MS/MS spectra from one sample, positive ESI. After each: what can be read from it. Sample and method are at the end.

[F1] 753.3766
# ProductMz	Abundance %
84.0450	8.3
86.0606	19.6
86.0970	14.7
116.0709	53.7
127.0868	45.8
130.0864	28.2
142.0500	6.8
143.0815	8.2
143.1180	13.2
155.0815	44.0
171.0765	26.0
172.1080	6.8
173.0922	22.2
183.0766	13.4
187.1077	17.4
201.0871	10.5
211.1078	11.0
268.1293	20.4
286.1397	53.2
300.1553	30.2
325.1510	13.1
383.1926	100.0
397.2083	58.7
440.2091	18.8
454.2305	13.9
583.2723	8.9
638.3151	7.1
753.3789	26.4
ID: Ranked ion formulas (unconfirmed): C32H57N4O16+ (score 0.18, explains 96%). Low-mass fragments fit 173.0922 C7H13N2O3+, 172.1080 C7H14N3O2+, 171.0765 C7H11N2O3+, 155.0815 C7H11N2O2+, 143.1180 C7H15N2O+, 143.0815 C6H11N2O2+, 142.0500 C6H8NO3+, 130.0864 C6H12NO2+, 127.0868 C6H11N2O+, 116.0709 C5H10NO2+, 86.0970 C5H12N+, 86.0606 C4H8NO+, 84.0450 C4H6NO+. It comes off at 167 s.

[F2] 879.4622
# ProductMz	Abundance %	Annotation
86.0606	23.7	C4H8NO+
86.0970	33.3	C5H12N+
116.0710	10.3	C5H10NO2+
127.0868	68.9	C6H11N2O+
142.0500	6.0	C6H8NO3+
143.0812	8.9	C6H11N2O2+
155.0816	57.9	C7H11N2O2+
171.0766	24.9	C7H11N2O3+
183.1493	32.2	C10H19N2O+
187.1078	69.9	C8H15N2O3+
195.1487	7.8	C11H19N2O+
211.1081	8.7	C10H15N2O3+
213.1228	9.1	C10H17N2O3+
231.1705	32.3	C11H23N2O3+
238.1180	7.9	C11H16N3O3+
244.1288	15.1	C10H18N3O4+
250.1182	7.4	C12H16N3O3+
256.1290	6.2	C11H18N3O4+
268.1310	19.8	C13H14N7+
286.1392	8.1	C12H20N3O5+
325.1525	12.6
357.1771	35.7
383.1915	7.6
408.2261	5.5
454.2298	100.0
511.2515	27.7
721.3864	5.9
879.4576	42.1	C39H63N10O13+ precursor
ID: Ion formula probably C39H63N10O13+. Estimated probability 0.68. It comes off at 162 s.

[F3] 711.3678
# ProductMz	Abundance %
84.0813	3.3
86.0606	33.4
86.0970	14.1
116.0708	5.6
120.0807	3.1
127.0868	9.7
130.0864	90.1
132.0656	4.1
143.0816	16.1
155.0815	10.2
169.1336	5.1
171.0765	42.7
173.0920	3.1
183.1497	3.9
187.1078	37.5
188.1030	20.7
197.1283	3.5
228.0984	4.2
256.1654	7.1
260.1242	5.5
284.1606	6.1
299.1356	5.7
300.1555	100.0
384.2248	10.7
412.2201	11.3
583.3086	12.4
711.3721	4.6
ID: Low-mass fragments fit 171.0765 C7H11N2O3+, 155.0815 C7H11N2O2+, 143.0816 C6H11N2O2+, 130.0864 C6H12NO2+, 127.0868 C6H11N2O+, 116.0708 C5H10NO2+, 86.0970 C5H12N+, 86.0606 C4H8NO+. It comes off at 170 s.

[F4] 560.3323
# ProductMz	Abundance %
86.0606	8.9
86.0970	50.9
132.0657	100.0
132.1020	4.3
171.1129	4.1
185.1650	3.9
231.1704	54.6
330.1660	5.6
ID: Ranked ion formulas (unconfirmed): C30H46N3O7+ (score 0.12, explains 100%). Low-mass fragments fit 132.0657 C5H10NO3+, 86.0970 C5H12N+, 86.0606 C4H8NO+. Commonly read as 86.0970 (leucine or isoleucine immonium), though other structures fit. It comes off at 162 s.

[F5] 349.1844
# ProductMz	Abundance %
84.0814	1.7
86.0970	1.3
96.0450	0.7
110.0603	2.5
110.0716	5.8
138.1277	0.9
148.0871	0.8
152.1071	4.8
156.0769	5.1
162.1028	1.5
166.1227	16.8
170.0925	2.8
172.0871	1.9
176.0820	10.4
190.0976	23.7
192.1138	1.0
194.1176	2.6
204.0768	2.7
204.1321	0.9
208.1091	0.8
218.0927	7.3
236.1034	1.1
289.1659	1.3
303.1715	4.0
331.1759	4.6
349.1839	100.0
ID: Ion formula probably C14H30NaO8+. This ion alone may not settle the call. It comes off at 163 s.

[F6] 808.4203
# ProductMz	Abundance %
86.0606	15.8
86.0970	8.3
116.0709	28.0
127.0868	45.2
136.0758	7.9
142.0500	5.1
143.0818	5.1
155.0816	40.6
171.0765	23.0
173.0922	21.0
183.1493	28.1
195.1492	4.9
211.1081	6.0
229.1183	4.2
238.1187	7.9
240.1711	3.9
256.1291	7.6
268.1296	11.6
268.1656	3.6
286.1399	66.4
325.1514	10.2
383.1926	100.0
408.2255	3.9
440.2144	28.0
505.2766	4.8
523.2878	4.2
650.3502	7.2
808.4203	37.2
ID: Low-mass fragments fit 173.0922 C7H13N2O3+, 171.0765 C7H11N2O3+, 155.0816 C7H11N2O2+, 143.0818 C6H11N2O2+, 142.0500 C6H8NO3+, 136.0758 C8H10NO+, 127.0868 C6H11N2O+, 116.0709 C5H10NO2+, 86.0970 C5H12N+, 86.0606 C4H8NO+. It comes off at 161 s.

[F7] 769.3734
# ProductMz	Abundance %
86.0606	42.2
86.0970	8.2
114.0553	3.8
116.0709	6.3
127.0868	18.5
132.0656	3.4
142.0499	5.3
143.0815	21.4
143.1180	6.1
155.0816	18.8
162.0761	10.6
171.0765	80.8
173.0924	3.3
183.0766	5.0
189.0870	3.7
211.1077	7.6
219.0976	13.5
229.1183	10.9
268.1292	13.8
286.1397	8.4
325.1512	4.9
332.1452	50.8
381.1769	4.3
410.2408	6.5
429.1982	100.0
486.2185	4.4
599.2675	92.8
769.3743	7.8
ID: Low-mass fragments fit 171.0765 C7H11N2O3+, 155.0816 C7H11N2O2+, 143.1180 C7H15N2O+, 143.0815 C6H11N2O2+, 142.0499 C6H8NO3+, 127.0868 C6H11N2O+, 116.0709 C5H10NO2+, 86.0970 C5H12N+, 86.0606 C4H8NO+. It comes off at 167 s.

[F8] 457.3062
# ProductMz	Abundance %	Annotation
84.0814	3.8
86.0970	76.1	C5H12N+
118.0866	3.3
132.1021	6.4	C6H14NO2+
185.1649	8.1	C10H21N2O+
198.0762	8.0	C9H12NO4+
227.1184	4.8	C14H15N2O+
231.1704	100.0	C11H23N2O3+
255.1129	6.8	C15H15N2O2+
ID: Ion formula probably C27H41N2O4+. Estimated probability 0.51. It comes off at 168 s.

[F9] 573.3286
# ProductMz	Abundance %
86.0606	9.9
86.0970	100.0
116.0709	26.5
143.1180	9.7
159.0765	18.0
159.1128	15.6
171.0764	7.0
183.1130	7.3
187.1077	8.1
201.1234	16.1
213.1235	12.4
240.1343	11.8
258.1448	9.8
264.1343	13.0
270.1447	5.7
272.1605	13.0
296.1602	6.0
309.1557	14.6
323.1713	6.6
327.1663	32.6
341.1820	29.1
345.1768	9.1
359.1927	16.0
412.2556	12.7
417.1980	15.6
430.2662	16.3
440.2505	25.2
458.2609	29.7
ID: Low-mass fragments fit 171.0764 C7H11N2O3+, 159.1128 C7H15N2O2+, 159.0765 C6H11N2O3+, 143.1180 C7H15N2O+, 116.0709 C5H10NO2+, 86.0970 C5H12N+, 86.0606 C4H8NO+. Commonly read as 86.0970 (leucine or isoleucine immonium), though other structures fit. It comes off at 166 s.

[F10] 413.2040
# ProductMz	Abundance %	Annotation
86.0606	19.0	C4H8NO+
86.0970	29.4	C5H12N+
132.0657	100.0	C5H10NO3+
215.1391	8.4	C10H19N2O3+
ID: Ion C18H29N4O7+, likely [M+H]+ of C18H28N4O7; structure open. Estimated probability 0.76. It comes off at 170 s.

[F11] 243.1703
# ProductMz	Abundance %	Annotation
84.0449	1.8	C4H6NO+
84.0814	1.9	C5H10N+
86.0970	21.8	C5H12N+
98.0606	1.6	C5H8NO+
126.0551	1.1
129.0660	0.9
130.0862	1.8	C6H12NO2+
144.1017	1.1
146.1176	29.7	C7H16NO2+ (C5H7NO lost)
152.0582	1.3
183.1493	9.3	C10H19N2O+ (C2H4O2 lost)
187.1232	1.7
197.1285	4.2	C10H17N2O2+ (C2H6O lost)
197.1633	1.0
211.1442	1.6	C11H19N2O2+ (CH4O lost)
215.1179	1.7
225.1233	2.3
243.1704	100.0	C12H23N2O3+ precursor
ID: Ion C12H23N2O3+, likely [M+H]+ of C12H22N2O3; structure open. Class: Carboxylic acids and derivatives. Estimated probability 0.89. It comes off at 166 s.

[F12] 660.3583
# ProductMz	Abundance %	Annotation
86.0607	30.4	C4H8NO+
86.0970	100.0	C5H12N+
116.0709	58.0	C5H10NO2+
127.0870	13.4	C6H11N2O+
141.1024	12.3	C7H13N2O+
143.0816	21.5	C6H11N2O2+
143.1180	46.9	C7H15N2O+
155.0815	12.1	C7H11N2O2+
159.1129	22.9	C7H15N2O2+
171.0765	55.4	C7H11N2O3+
171.1129	10.9	C8H15N2O2+
187.1078	18.4	C8H15N2O3+
189.0872	15.9	C7H13N2O4+
201.1238	11.8	C9H17N2O3+
227.1751	14.4	C12H23N2O2+
228.0979	59.9	C9H14N3O4+
240.1343	21.6	C11H18N3O3+
246.1085	17.6	C9H16N3O5+
304.1289	13.4	C15H18N3O4+
331.1978	17.1	C14H27N4O5+
359.1928	12.1
396.1876	36.6
414.1984	42.1
499.2885	21.8
509.2729	30.5
517.2977	14.9	C22H41N6O8+
527.2829	60.0	C23H39N6O8+
545.2935	40.8	C23H41N6O9+
ID: Ion C28H50N7O11+, likely [M+H]+ of C28H49N7O11; structure open. Estimated probability 0.84. It comes off at 168 s.

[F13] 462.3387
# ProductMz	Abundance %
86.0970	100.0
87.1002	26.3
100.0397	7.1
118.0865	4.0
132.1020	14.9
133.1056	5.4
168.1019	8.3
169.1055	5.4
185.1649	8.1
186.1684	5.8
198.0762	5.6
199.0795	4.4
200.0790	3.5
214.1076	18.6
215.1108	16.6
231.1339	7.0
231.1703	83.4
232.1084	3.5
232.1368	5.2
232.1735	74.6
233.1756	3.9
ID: Low-mass fragments fit 132.1020 C6H14NO2+, 100.0397 C4H6NO2+, 86.0970 C5H12N+. Commonly read as 86.0970 (leucine or isoleucine immonium), though other structures fit. It comes off at 163 s.

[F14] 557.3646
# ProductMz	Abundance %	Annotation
86.0970	68.7	C5H12N+
89.0603	21.3
132.1020	5.5	C6H14NO2+
133.0861	20.9
177.1122	6.2
185.1650	7.3	C10H21N2O+
231.1704	100.0	C11H23N2O3+
327.2015	20.8
ID: Ion formula probably C26H49N6O7+. Estimated probability 0.51. It comes off at 164 s.

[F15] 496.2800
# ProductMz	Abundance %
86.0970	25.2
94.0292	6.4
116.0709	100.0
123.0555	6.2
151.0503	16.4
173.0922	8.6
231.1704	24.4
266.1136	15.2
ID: Low-mass fragments fit 173.0922 C7H13N2O3+, 123.0555 C6H7N2O+, 116.0709 C5H10NO2+, 94.0292 C5H4NO+, 86.0970 C5H12N+. Commonly read as 86.0970 (leucine or isoleucine immonium), though other structures fit. It comes off at 165 s.

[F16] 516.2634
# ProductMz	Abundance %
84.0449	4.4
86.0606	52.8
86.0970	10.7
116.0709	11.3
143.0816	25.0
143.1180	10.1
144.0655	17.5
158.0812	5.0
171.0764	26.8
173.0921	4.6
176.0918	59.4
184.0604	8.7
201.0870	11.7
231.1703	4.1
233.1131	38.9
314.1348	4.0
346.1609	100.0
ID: Low-mass fragments fit 171.0764 C7H11N2O3+, 144.0655 C6H10NO3+, 143.1180 C7H15N2O+, 143.0816 C6H11N2O2+, 116.0709 C5H10NO2+, 86.0970 C5H12N+, 86.0606 C4H8NO+. It comes off at 165 s.

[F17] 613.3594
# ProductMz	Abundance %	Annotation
86.0970	23.4	C5H12N+
116.0709	48.8	C5H10NO2+
127.0868	5.1	C6H11N2O+
155.0815	4.5	C7H11N2O2+
173.0922	100.0	C7H13N2O3+
183.1130	6.6	C9H15N2O2+
211.1080	3.6
231.1704	26.7	C11H23N2O3+
243.1340	4.4	C11H19N2O4+
365.1819	4.7
383.1927	19.3	C17H27N4O6+
ID: Ion formula probably C28H49N6O9+. Estimated probability 0.71. It comes off at 164 s.

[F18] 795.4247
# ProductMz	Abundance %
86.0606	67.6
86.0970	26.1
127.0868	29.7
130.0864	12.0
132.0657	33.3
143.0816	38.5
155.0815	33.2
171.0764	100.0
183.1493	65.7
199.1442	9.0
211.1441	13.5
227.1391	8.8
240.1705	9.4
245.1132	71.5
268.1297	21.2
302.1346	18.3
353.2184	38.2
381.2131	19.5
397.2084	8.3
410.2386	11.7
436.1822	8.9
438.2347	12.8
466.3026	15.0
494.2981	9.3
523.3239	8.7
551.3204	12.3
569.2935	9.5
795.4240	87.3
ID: Low-mass fragments fit 171.0764 C7H11N2O3+, 155.0815 C7H11N2O2+, 143.0816 C6H11N2O2+, 132.0657 C5H10NO3+, 130.0864 C6H12NO2+, 127.0868 C6H11N2O+, 86.0970 C5H12N+, 86.0606 C4H8NO+. Commonly read as 86.0970 (leucine or isoleucine immonium), though other structures fit. It comes off at 165 s.

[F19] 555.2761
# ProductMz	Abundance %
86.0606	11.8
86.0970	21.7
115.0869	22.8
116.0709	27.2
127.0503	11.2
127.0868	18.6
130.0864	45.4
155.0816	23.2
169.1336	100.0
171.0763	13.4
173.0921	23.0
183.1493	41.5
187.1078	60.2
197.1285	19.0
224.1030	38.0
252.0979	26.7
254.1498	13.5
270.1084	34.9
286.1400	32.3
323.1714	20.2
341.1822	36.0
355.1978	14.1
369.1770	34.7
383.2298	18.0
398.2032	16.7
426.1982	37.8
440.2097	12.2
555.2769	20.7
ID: Low-mass fragments fit 173.0921 C7H13N2O3+, 171.0763 C7H11N2O3+, 169.1336 C9H17N2O+, 155.0816 C7H11N2O2+, 130.0864 C6H12NO2+, 127.0868 C6H11N2O+, 127.0503 C5H7N2O2+, 116.0709 C5H10NO2+, 115.0869 C5H11N2O+, 86.0970 C5H12N+, 86.0606 C4H8NO+. Commonly read as 86.0970 (leucine or isoleucine immonium), though other structures fit. It comes off at 168 s.

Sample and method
Organism: Alteromonas
Mass spectrometer: Q Exactive
Preparation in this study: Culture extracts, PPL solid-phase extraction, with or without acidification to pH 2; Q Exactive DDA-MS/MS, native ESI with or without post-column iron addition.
Genotype: wild type
Extract: PPL SPE, acidified to pH 2
Medium: iron-supplemented medium
Method: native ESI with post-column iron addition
Project: Altermonas Iron Limiting Media Metabolomic Profling
